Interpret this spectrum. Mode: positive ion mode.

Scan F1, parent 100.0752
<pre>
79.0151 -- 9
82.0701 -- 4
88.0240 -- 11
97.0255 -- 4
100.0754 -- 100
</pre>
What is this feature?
Tentative composition C5H10NO+. May be an in-source fragment. Observed at 38 s.

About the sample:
Organism: Homo sapiens
MS platform: maXis
Project: DrugMetabolism
